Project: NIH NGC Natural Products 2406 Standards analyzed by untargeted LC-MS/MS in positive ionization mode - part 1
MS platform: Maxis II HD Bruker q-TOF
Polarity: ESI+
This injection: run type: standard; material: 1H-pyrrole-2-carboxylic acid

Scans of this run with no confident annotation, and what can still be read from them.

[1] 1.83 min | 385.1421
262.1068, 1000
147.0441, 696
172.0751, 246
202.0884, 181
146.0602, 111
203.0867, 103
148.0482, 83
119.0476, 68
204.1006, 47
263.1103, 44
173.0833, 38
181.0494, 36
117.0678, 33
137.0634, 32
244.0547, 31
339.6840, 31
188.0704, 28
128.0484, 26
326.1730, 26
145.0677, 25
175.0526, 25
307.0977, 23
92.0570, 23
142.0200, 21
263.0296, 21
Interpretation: Ion formula probably C20H21N2O6+.
Fragment ions: 262.1068 C14H16NO4+ loss of C6H5NO2; 204.1006 C12H14NO2+ loss of C8H7NO4; 203.0867 C16H11+ loss of C4H10N2O6; 202.0884 C12H12NO2+ loss of C8H9NO4; 172.0751 C11H10NO+; 147.0441 C9H7O2+; 146.0602 C9H8NO+; 119.0476 C8H7O+

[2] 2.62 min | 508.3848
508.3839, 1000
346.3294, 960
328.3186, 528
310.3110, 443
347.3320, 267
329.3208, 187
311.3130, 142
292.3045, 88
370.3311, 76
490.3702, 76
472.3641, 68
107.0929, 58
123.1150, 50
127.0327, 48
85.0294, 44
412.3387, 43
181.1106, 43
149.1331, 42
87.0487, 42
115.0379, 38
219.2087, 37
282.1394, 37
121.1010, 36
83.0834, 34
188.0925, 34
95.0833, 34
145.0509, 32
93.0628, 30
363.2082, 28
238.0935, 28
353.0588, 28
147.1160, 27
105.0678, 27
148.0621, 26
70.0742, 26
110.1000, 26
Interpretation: Tentatively the lipid HexSPB 20:0;O3 (C26H53NO8, [M+H]+).
Fragment ions: 508.3839 precursor; 490.3702 C26H52NO7+ loss of H2O; 472.3641 C26H50NO6+ loss of 2 H2O; 412.3387 C24H46NO4+ loss of C2H8O4; 370.3311 C22H44NO3+ loss of C4H10O5; 346.3294 C20H44NO3+ loss of C6H10O5; 328.3186 C20H42NO2+ loss of C6H12O6; 310.3110 C20H40NO+ loss of C6H14O7; 149.1331 C11H17+; 123.1150 C9H15+; 85.0294 C4H5O2+

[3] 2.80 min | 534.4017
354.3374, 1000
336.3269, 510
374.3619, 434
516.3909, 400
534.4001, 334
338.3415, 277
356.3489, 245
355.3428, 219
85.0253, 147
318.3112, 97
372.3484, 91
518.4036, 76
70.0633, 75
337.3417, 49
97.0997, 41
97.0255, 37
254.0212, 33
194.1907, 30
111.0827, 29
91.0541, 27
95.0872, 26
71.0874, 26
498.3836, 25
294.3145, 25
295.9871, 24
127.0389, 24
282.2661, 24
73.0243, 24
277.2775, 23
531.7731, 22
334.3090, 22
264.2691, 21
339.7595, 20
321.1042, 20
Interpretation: C28H56NO8+; most likely C28H55NO8 as [M+H]+. No structure assigned.
Fragment ions: 534.4001 precursor; 516.3909 C28H54NO7+ loss of H2O; 374.3619 C22H48NO3+ loss of C6H8O5; 372.3484 C22H46NO3+ loss of C6H10O5; 356.3489 C22H46NO2+ loss of C6H10O6; 354.3374 C22H44NO2+ loss of C6H12O6; 338.3415 C22H44NO+ loss of C6H12O7; 336.3269 C22H42NO+ loss of C6H14O7; 97.0997 C7H13+; 70.0633 C4H8N+

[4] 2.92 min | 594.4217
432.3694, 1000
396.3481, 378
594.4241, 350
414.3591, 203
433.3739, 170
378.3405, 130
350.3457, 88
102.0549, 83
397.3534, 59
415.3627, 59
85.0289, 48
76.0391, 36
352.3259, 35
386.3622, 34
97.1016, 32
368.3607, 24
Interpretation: Tentatively CC(O)C(CCCCCCCCCCCCCCCCC(O)C(C)NCC(=O)O)OC1OC(CO)C(O)C(O)C1O or a related isomer (C30H59NO10, [M+H]+). Likely class: Fatty Acyls.
Structure candidates for C30H59NO10 [M+H]+, most likely first: CC(O)C(CCCCCCCCCCCCCCCCC(O)C(C)NCC(=O)O)OC1OC(CO)C(O)C(O)C1O (15%); none of these (85%)
Fragment ions: 594.4241 precursor; 432.3694 C24H50NO5+ loss of C6H10O5; 414.3591 C24H48NO4+ loss of C6H12O6; 396.3481 C24H46NO3+ loss of C6H14O7; 350.3457 C23H44NO+; 102.0549 C4H8NO2+; 85.0289 C4H5O2+

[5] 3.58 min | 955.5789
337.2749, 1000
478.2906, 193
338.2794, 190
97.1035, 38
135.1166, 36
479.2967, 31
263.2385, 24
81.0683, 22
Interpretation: Ion formula probably C46H89N2O14P2+.

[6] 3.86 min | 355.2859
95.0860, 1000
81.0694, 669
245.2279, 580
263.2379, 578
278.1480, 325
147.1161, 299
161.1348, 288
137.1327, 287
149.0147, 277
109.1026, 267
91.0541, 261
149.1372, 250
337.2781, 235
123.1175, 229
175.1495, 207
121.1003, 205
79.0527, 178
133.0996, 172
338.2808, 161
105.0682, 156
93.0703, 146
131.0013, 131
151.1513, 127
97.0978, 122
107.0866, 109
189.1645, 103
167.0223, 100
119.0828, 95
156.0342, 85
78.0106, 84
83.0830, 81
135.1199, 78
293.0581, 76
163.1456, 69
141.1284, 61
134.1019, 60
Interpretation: C21H39O4+; most likely C21H38O4 as [M+H]+. No structure assigned.
Fragment ions: 263.2379 C18H31O+ loss of C3H8O3; 245.2279 C18H29+ loss of C3H10O4; 189.1645 C14H21+ loss of C7H18O4; 175.1495 C13H19+ loss of C8H20O4; 147.1161 C11H15+; 141.1284 C9H17O+; 137.1327 C10H17+; 133.0996 C10H13+; 123.1175 C9H15+; 121.1003 C9H13+; 109.1026 C8H13+; 107.0866 C8H11+; 105.0682 C8H9+; 95.0860 C7H11+; 93.0703 C7H9+; 91.0541 C7H7+; 81.0694 C6H9+; 79.0527 C6H7+

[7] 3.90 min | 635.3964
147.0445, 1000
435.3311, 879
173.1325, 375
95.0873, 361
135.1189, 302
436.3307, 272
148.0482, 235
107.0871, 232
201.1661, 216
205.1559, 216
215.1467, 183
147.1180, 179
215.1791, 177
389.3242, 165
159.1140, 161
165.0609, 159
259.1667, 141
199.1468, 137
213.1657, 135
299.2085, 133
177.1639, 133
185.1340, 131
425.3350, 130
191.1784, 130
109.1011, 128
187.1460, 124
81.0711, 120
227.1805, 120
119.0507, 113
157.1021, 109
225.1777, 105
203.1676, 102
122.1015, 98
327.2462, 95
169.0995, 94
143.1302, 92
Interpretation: Ion formula probably C39H55O7+.
Structure candidates for C39H54O7 [M+H]+, most likely first: 3-O-trans-p-coumaroyltormentic acid, CC1CCC2(C(=O)O)CCC3(C)C(=CCC4C5(C)CC(O)C(OC(=O)C=Cc6ccc(O)cc6)C(C)(C)C5CCC43C)C2C1(C)O (15%); 3-trans-p-Coumaroylrotundic acid, CC1CCC2(C(=O)O)CCC3(C)C(=CCC4C5(C)CCC(OC(=O)C=Cc6ccc(O)cc6)C(C)(CO)C5CCC43C)C2C1(C)O (9%); none of these (76%)
Fragment ions: 435.3311 C23H47O7+; 259.1667 C17H23O2+; 227.1805 C17H23+; 215.1791 C16H23+; 213.1657 C16H21+; 201.1661 C15H21+; 199.1468 C15H19+; 191.1784 C14H23+; 187.1460 C14H19+; 185.1340 C14H17+; 177.1639 C13H21+; 173.1325 C13H17+; 169.0995 C13H13+; 157.1021 C12H13+; 147.1180 C11H15+; 147.0445 C9H7O2+; 119.0507 C8H7O+; 109.1011 C8H13+; 107.0871 C8H11+; 95.0873 C7H11+; 81.0711 C6H9+

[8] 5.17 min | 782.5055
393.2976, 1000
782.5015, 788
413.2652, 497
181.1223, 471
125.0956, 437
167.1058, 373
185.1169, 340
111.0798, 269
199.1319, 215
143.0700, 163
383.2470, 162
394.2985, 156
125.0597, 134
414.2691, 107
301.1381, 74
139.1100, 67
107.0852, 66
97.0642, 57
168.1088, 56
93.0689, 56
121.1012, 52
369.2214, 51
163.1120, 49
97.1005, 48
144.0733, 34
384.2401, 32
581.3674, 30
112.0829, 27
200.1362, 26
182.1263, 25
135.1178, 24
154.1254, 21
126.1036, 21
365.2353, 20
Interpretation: Likely Dinactin, CCC1CC2CCC(O2)C(C)C(=O)OC(CC)CC2CCC(O2)C(C)C(=O)OC(C)CC2CCC(O2)C(C)C(=O)OC(C)CC2CCC(O2)C(C)C(=O)O1 or a close isomer (C42H68O12, [M+NH4]+).
Structure candidates for C42H68O12 [M+NH4]+, most likely first: Dinactin, CCC1CC2CCC(O2)C(C)C(=O)OC(CC)CC2CCC(O2)C(C)C(=O)OC(C)CC2CCC(O2)C(C)C(=O)OC(C)CC2CCC(O2)C(C)C(=O)O1 (80%); none of these (20%)
Fragment ions: 782.5015 precursor; 413.2652 C26H37O4+; 393.2976 C24H41O4+; 369.2214 C27H29O+; 199.1319 C11H19O3+; 185.1169 C10H17O3+; 181.1223 C11H17O2+; 167.1058 C10H15O2+; 163.1120 C11H15O+; 143.0700 C7H11O3+; 139.1100 C9H15O+; 125.0956 C8H13O+; 125.0597 C7H9O2+; 121.1012 C9H13+; 111.0798 C7H11O+; 107.0852 C8H11+; 97.1005 C7H13+; 97.0642 C6H9O+; 93.0689 C7H9+

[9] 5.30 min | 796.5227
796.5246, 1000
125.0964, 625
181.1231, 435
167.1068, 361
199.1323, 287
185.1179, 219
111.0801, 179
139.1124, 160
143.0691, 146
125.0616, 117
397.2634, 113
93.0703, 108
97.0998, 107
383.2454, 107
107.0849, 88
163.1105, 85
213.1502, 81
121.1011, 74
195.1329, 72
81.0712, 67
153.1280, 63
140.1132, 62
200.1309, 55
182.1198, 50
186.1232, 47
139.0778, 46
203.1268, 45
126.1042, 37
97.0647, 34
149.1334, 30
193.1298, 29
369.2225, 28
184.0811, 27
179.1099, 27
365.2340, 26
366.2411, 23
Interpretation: [M+NH4]+ of C43H70O12, probably Trinactin, CCC1CC2CCC(O2)C(C)C(=O)OC(CC)CC2CCC(O2)C(C)C(=O)OC(CC)CC2CCC(O2)C(C)C(=O)OC(C)CC2CCC(O2)C(C)C(=O)O1.
Structure candidates for C43H70O12 [M+NH4]+, most likely first: Trinactin, CCC1CC2CCC(O2)C(C)C(=O)OC(CC)CC2CCC(O2)C(C)C(=O)OC(CC)CC2CCC(O2)C(C)C(=O)OC(C)CC2CCC(O2)C(C)C(=O)O1 (77%); CCC1CC2CCC(O2)C(C)C(=O)OC(C)CC2CCC(O2)C(C)C(=O)OC(C(C)C)CC2CCC(O2)C(C)C(=O)OC(C)CC2CCC(O2)C(C)C(=O)O1 (12%); none of these (11%)
Fragment ions: 796.5246 precursor; 383.2454 C21H35O6+; 369.2225 C27H29O+; 365.2340 C21H33O5+; 213.1502 C12H21O3+; 203.1268 C10H19O4+; 199.1323 C11H19O3+; 185.1179 C10H17O3+; 184.0811 C5H14NO6+; 181.1231 C11H17O2+; 167.1068 C10H15O2+; 163.1105 C11H15O+; 153.1280 C10H17O+; 149.1334 C11H17+; 143.0691 C7H11O3+; 139.1124 C9H15O+; 125.0964 C8H13O+; 125.0616 C7H9O2+; 121.1011 C9H13+; 111.0801 C7H11O+; 107.0849 C8H11+; 97.0998 C7H13+; 97.0647 C6H9O+; 93.0703 C7H9+; 81.0712 C6H9+

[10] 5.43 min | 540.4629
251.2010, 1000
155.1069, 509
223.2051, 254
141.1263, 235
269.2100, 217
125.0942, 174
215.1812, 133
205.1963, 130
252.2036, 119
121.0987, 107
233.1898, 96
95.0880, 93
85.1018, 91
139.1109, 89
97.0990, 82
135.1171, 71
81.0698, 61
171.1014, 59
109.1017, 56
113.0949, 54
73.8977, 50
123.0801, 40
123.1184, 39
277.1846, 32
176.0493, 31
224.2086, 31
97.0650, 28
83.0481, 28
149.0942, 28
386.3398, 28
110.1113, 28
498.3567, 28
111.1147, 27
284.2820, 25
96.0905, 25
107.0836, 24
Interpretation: Ion formula probably C32H62NO5+.
Fragment ions: 269.2100 C16H29O3+; 251.2010 C16H27O2+; 233.1898 C16H25O+; 223.2051 C15H27O+; 215.1812 C16H23+; 205.1963 C15H25+; 171.1014 C9H15O3+; 155.1069 C9H15O2+; 141.1263 C9H17O+; 139.1109 C9H15O+; 135.1171 C10H15+; 123.0801 C8H11O+; 113.0949 C7H13O+; 109.1017 C8H13+; 85.1018 C6H13+; 81.0698 C6H9+
